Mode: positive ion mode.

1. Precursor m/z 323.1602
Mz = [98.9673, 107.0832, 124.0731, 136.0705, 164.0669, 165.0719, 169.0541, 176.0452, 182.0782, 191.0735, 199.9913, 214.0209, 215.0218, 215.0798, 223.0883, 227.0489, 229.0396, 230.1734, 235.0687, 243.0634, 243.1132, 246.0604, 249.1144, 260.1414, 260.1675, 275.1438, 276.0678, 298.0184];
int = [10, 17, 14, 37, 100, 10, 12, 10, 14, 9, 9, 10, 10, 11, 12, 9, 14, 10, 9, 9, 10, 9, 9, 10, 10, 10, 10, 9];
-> Ion formula C16H23N2O5+; adduct and structure open. A better scan would help confirm this. Retention 187 s.

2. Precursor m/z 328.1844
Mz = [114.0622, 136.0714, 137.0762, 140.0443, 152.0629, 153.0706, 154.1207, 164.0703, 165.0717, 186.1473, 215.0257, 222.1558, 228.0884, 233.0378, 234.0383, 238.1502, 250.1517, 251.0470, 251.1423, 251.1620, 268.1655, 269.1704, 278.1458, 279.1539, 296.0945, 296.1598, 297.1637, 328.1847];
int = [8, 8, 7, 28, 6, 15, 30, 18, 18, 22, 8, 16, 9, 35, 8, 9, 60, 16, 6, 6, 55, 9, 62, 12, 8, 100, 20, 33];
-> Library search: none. Candidate ion formulas, none certain: C15H26N3O5+ (score 0.18, explains 71%). Retention 199 s.

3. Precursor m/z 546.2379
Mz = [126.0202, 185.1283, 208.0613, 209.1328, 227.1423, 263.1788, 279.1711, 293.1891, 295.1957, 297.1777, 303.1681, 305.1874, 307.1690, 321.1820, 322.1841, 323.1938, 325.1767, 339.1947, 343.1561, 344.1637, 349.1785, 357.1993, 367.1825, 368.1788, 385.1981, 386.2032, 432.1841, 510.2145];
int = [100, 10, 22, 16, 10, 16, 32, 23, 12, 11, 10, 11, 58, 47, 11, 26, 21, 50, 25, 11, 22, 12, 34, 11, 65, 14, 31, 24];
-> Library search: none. No formula scored well. Mass differences fit 2 H2O to 510.2145, C8H13NO5 to 343.1561. Retention 201 s.

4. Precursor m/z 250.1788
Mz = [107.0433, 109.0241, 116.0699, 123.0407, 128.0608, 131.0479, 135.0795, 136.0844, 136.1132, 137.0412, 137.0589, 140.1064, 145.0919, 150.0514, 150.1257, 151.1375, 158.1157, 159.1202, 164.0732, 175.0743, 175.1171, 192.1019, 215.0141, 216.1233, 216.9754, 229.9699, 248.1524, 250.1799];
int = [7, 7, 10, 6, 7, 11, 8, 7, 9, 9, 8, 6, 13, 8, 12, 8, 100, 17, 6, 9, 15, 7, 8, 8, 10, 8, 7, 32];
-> Likely formula C15H23NO2 ([M+H]+, ion C15H24NO2+). (p = 0.81). Retention 202 s.

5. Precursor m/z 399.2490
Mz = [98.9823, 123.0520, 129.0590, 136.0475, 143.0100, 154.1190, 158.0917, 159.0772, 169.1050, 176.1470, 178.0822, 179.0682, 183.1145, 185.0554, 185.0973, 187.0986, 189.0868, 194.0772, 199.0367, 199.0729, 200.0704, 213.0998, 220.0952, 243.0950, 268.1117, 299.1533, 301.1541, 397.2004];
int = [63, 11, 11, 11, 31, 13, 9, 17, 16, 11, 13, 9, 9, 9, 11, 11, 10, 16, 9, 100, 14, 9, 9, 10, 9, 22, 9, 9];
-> Tentative composition C18H40O7P+. Retention 209 s.

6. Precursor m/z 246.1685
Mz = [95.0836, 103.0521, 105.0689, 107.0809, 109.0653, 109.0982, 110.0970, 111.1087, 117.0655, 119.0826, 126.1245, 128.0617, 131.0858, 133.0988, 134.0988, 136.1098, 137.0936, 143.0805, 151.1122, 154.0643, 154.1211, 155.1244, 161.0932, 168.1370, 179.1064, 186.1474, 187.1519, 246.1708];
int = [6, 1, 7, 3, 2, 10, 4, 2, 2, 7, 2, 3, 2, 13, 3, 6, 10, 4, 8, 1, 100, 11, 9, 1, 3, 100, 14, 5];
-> Tentative composition C12H24NO4+. A better scan would help confirm this. (p = 0.64). Retention 220 s.

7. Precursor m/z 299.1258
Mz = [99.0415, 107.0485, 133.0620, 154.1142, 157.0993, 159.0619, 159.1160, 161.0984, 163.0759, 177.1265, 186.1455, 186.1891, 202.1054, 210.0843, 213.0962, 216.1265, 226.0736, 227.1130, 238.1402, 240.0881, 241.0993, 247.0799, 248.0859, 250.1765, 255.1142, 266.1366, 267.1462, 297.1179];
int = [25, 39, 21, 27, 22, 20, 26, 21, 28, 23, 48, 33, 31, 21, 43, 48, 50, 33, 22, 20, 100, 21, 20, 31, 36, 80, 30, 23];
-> Ion formula C18H19O4+; adduct and structure open. A better scan would help confirm this. Some main peaks are unassigned, so the spectrum may be mixed. Retention 221 s.

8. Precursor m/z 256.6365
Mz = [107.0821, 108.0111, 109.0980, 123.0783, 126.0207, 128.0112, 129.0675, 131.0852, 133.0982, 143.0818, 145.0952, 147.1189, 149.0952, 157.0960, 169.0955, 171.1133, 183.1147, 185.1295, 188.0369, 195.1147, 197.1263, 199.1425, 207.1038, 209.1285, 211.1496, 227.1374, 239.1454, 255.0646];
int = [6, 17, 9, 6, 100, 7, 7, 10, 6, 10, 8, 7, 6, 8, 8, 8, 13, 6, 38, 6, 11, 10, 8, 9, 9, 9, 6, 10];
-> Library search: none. No formula scored well. Retention 229 s.

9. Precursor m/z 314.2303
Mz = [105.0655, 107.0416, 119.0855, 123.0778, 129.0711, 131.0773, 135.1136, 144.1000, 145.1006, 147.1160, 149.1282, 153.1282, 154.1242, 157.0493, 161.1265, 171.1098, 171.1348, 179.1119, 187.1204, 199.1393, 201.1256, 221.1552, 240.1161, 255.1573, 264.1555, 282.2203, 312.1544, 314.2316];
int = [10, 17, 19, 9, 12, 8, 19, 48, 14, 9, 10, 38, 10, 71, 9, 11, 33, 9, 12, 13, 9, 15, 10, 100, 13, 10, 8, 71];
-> Tentative composition C17H32NO4+. Likely class: Fatty Acyls. (p = 0.76). Retention 262 s.

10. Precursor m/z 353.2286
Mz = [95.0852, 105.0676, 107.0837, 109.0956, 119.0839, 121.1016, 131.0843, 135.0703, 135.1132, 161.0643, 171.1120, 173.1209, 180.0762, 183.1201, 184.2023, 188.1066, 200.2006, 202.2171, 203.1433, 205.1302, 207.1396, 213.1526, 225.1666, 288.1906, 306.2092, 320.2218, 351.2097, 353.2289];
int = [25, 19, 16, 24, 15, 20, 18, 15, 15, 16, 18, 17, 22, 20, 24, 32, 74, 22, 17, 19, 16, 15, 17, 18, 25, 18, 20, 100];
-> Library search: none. No formula scored well. By mass alone: 131.0843 C10H11+, 121.1016 C9H13+, 95.0852 C7H11+. Retention 268 s.

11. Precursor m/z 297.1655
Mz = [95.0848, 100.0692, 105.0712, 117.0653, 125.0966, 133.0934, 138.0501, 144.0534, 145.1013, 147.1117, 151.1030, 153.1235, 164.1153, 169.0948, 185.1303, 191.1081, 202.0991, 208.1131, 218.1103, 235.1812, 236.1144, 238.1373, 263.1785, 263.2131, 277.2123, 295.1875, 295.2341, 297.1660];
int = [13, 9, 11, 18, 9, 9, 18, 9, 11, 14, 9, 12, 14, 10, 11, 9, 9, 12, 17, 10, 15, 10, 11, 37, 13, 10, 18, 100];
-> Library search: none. No formula scored well. Mass differences fit H2S to 263.1785. By mass alone: 145.1013 C11H13+, 95.0848 C7H11+. Retention 269 s.

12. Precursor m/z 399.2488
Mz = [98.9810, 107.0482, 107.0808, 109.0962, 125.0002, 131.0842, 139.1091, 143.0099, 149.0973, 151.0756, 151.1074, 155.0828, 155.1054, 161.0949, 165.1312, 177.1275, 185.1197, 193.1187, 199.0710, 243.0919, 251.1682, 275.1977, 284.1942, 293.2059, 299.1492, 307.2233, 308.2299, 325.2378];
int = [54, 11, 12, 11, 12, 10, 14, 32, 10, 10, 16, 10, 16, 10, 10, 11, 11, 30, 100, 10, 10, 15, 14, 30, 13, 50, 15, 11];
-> Ion formula C18H40O7P+; adduct and structure open. A better scan would help confirm this. Retention 276 s.

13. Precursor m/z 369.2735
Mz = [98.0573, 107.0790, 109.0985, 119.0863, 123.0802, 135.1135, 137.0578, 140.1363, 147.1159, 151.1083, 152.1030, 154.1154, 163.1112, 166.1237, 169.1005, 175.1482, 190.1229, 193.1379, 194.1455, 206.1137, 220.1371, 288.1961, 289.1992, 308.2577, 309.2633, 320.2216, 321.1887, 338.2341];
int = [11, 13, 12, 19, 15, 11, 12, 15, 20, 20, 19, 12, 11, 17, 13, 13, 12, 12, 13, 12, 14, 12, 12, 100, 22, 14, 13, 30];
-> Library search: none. No formula scored well. By mass alone: 169.1005 C13H13+, 147.1159 C11H15+. Retention 286 s.

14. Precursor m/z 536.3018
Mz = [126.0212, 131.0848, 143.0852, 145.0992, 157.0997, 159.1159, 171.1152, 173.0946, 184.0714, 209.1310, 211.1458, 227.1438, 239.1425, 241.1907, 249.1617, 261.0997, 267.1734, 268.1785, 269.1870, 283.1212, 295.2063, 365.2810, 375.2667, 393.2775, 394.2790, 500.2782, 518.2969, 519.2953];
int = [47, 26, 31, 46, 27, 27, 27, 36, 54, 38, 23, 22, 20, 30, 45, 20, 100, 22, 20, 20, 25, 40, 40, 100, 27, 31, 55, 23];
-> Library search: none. No formula scored well. Mass differences fit 2 H2O to 500.2782. By mass alone: 159.1159 C12H15+, 157.0997 C12H13+, 143.0852 C11H11+, 131.0848 C10H11+. Retention 301 s.

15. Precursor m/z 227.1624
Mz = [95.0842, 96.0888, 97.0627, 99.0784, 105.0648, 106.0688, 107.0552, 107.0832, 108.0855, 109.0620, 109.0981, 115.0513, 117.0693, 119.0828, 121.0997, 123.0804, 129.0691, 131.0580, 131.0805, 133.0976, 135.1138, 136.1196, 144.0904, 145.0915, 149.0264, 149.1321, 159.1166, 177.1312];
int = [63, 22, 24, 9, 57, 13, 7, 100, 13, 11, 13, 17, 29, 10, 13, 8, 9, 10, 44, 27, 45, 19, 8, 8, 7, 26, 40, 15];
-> Likely formula C13H22O3 ([M+H]+, ion C13H23O3+). Some main peaks are unassigned, so the spectrum may be mixed. Retention 301 s.

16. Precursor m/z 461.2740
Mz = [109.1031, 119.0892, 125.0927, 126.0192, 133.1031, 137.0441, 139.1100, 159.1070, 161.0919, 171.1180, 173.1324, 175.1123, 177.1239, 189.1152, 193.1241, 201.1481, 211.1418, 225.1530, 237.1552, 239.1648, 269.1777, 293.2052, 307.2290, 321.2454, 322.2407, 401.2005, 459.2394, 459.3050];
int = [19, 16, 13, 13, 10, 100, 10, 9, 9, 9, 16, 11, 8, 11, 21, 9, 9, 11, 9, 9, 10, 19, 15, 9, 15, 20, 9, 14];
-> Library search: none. No formula scored well. By mass alone: 173.1324 C13H17+. Retention 313 s.

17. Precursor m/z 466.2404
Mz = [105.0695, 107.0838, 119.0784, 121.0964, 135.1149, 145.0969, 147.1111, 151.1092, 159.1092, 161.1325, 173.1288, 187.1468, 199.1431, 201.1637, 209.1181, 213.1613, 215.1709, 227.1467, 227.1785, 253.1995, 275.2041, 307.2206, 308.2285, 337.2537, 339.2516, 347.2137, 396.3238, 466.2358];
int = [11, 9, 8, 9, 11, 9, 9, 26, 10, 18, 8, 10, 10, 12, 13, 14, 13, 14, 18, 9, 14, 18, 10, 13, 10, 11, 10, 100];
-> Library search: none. No formula scored well. By mass alone: 161.1325 C12H17+, 147.1111 C6H15N2O2+, 105.0695 C8H9+. Retention 316 s.

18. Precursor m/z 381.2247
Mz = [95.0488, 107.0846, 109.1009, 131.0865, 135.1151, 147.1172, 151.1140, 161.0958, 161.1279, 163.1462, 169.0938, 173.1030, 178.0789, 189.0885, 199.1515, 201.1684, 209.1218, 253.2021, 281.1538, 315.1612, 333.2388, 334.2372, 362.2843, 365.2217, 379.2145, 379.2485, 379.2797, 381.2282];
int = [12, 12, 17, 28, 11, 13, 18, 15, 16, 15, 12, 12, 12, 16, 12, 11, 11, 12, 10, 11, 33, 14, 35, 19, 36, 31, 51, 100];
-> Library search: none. No formula scored well. By mass alone: 109.1009 C8H13+, 107.0846 C8H11+. Retention 318 s.

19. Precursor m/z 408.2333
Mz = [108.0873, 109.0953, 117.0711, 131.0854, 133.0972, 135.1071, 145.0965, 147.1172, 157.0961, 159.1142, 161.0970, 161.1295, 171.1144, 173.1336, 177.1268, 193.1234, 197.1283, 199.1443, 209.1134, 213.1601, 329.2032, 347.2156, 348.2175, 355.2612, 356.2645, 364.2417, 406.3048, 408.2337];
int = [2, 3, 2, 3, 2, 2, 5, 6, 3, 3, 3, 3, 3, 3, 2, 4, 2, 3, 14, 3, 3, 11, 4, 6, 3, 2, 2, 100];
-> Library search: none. No formula scored well. Mass differences fit CO2 to 364.2417. By mass alone: 131.0854 C10H11+. Retention 319 s.

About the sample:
Source given for the study: animalia
Mass spectrometer: maXis
Preparation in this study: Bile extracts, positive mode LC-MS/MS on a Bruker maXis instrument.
Method: positive mode LC-MS/MS, maXis
Material: bile
Title: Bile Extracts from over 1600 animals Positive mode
